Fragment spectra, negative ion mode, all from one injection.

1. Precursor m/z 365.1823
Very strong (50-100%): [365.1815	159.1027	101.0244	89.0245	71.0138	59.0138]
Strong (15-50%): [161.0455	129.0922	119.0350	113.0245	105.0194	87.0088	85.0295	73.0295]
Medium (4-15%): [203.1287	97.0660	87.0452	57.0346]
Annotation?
Ion C16H29O9-, likely [M-H]- of C16H30O9; structure open. Class: Fatty Acyls. Energy setting: 27.5.

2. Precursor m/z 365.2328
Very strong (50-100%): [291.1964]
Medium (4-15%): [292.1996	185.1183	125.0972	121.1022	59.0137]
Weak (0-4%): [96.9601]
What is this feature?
Fragments: 185.1183 C10H17O3-, 125.0972 C8H13O-, 121.1022 C9H13-, 59.0137 C2H3O2-. Composition C21H33O5-; not identified further. Energy setting: 27.5.

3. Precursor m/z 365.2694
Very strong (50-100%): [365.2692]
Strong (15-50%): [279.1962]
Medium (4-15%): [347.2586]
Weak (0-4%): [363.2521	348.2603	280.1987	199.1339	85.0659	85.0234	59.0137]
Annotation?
Composition C22H37O4-; not identified further. Energy setting: 27.5.

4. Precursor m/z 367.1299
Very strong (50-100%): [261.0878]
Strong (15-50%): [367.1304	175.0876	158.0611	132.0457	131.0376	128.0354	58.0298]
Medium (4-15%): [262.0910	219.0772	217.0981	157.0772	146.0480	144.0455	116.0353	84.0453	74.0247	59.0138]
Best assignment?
Ion C20H19N2O5-, likely [M-H]- of C20H20N2O5; structure open. Energy setting: 27.5.
Possible structures for C19H18N2O3 [M+HCOO]- (probability): N-(p-Coumaroyl) serotonin, O=C(C=Cc1ccc(O)cc1)NCCc1c[nH]c2ccc(O)cc12 0.10 | something else 0.90

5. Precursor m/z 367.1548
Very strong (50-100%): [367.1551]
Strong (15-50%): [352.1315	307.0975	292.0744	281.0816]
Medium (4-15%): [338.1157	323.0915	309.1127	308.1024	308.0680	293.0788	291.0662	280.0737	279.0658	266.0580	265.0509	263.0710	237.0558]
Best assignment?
Ion formula probably C22H23O5-. Energy setting: 27.5.

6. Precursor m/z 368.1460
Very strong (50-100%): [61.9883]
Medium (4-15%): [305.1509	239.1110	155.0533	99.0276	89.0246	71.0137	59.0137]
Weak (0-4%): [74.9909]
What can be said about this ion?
Assigned ions: 89.0246 C3H5O3-, 71.0137 C3H3O2-, 59.0137 C2H3O2-. Ion formula probably C16H22N3O7-. Energy setting: 27.5.

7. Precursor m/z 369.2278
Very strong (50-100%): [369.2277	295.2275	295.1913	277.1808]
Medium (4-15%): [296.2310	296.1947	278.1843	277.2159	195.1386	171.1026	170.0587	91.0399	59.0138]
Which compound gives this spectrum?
Neutral losses: C2H2O3 to 295.2275. Composition C20H33O6-; not identified further. Energy setting: 27.5.

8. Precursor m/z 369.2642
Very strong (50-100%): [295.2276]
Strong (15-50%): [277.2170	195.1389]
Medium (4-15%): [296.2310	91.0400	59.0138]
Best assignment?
Composition C21H37O5-; not identified further. Energy setting: 27.5.

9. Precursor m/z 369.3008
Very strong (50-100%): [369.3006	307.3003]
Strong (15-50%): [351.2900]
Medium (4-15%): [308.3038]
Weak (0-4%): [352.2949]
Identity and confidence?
Composition C22H41O4-; not identified further. Energy setting: 27.5.

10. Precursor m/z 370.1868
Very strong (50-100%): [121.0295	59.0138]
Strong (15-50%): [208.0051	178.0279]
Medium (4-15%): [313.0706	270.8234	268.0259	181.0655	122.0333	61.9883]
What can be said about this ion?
Fragments: 121.0295 C7H5O2-, 59.0138 C2H3O2-. Ion formula probably C18H28NO7-. Energy setting: 27.5.

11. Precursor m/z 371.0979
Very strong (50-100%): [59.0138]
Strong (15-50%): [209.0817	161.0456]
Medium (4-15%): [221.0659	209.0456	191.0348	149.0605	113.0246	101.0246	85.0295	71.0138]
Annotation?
Ion C16H19O10-, likely [M-H]- of C16H20O10; structure open. Energy setting: 27.5.

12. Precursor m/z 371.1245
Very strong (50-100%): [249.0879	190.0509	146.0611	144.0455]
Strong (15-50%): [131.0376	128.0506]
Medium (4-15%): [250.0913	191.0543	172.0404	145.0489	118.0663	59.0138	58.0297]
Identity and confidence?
By mass alone: 146.0611 C9H8NO-, 144.0455 C9H6NO-, 128.0506 C9H6N-. No confident formula. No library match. Energy setting: 27.5.

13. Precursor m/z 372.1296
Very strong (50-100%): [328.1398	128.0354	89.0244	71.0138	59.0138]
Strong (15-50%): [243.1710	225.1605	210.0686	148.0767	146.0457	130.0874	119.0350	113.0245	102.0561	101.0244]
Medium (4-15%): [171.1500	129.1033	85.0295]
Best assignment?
Neutral losses: CO2 to 328.1398. Ion formula probably C16H22NO9-. Energy setting: 27.5.

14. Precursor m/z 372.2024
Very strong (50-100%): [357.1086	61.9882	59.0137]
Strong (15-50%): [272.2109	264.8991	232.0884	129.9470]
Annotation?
Ion formula probably C18H30NO7-. Some main peaks are unassigned, so the spectrum may be mixed. Energy setting: 27.5.

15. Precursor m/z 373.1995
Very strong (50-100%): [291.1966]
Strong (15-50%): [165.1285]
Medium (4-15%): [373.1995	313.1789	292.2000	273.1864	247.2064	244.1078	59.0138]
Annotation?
Neutral losses: C2H4O2 to 313.1789. By mass alone: 59.0138 C2H3O2-. No confident formula. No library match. Energy setting: 27.5.

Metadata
Organism listed for the study: Bletilla striata
Acquired on: Q Exactive
Dataset: Reference metabolome of Bletilla striata, several tissues, redundant spectra removed
